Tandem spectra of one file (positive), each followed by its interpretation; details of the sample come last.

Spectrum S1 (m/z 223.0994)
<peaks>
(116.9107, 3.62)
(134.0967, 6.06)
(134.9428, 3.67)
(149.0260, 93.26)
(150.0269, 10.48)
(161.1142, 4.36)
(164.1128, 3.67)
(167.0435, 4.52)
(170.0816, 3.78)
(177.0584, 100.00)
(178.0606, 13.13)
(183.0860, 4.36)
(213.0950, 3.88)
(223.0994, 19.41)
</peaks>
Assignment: Composition C12H15O4+; not identified further. A better scan would help confirm this. Some main peaks are unassigned, so the spectrum may be mixed. Retention 4.7 min.

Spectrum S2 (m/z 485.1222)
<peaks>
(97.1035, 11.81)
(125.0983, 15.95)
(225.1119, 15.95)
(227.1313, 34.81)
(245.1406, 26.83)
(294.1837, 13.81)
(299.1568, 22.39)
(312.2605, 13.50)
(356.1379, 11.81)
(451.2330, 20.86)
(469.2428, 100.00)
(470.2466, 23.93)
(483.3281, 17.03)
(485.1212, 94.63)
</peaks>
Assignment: Composition C23H26KO9+; not identified further. Another ion of the same compound would help confirm this. Retention 4.6 min.

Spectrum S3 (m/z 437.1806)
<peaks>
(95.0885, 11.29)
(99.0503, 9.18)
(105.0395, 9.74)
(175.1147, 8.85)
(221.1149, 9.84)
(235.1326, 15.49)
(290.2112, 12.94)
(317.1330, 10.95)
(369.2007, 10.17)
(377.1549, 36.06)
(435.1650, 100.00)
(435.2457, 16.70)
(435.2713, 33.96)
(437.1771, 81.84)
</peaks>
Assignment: Ion formula probably C20H30NaO9+. A better scan would help confirm this. Retention 4.3 min.

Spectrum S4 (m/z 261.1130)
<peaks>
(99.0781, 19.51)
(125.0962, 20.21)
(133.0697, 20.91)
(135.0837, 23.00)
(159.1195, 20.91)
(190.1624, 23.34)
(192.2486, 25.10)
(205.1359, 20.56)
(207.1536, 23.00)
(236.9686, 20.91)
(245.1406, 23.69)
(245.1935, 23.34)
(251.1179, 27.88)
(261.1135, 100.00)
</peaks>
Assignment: Ion formula probably C13H18NaO4+. Another ion of the same compound would help confirm this. Some main peaks are unassigned, so the spectrum may be mixed. Retention 5.3 min.

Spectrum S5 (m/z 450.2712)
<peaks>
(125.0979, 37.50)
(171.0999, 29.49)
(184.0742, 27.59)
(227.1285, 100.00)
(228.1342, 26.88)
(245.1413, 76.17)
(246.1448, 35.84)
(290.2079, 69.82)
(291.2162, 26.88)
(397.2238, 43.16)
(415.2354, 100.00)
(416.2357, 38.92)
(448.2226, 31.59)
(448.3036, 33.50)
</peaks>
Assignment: Composition C21H40NO9+; not identified further. A better scan would help confirm this. Retention 4.4 min.
Annotated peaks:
416.2357 C20H34NO8+
415.2354 C21H35O8+
397.2238 C21H33O7+
291.2162 C15H31O5+
245.1413 C12H21O5+
227.1285 C12H19O4+
125.0979 C8H13O+

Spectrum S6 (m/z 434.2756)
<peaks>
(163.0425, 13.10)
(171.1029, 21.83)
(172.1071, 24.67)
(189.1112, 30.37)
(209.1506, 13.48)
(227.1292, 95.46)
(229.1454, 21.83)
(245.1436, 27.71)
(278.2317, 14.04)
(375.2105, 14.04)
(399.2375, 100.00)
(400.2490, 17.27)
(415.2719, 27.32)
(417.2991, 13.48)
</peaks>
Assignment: Losses from the precursor: H2O + NH3 to 399.2375. No formula scored well. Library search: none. Retention 4.7 min.

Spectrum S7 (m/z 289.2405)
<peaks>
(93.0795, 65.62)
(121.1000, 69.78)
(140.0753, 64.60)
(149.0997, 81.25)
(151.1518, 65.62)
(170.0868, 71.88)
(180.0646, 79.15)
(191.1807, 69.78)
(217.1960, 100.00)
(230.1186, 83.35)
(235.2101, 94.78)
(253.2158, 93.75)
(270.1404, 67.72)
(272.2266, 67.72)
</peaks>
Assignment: Ion formula probably C16H33O4+. A better scan would help confirm this. Some main peaks are unassigned, so the spectrum may be mixed. Retention 4.9 min.

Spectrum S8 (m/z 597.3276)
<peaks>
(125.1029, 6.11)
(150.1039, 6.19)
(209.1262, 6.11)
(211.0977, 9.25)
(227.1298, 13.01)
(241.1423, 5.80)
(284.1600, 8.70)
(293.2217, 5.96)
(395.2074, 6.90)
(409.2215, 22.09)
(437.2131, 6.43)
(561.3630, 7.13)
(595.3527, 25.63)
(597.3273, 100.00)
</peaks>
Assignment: Ion formula probably C29H50NaO11+. Another ion of the same compound would help confirm this. Retention 5.2 min.

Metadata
Sample origin: Homo sapiens
Acquired on: maXis
Preparation in this study: Swab samples, reversed-phase C18 column, positive ion mode LC-MS on a maXis qTOF instrument.
Method: C18 column, positive mode, maXis
Material: skin swab, navel
Data set: Surferbiome Morocco
Tags: surferbiome, americangut
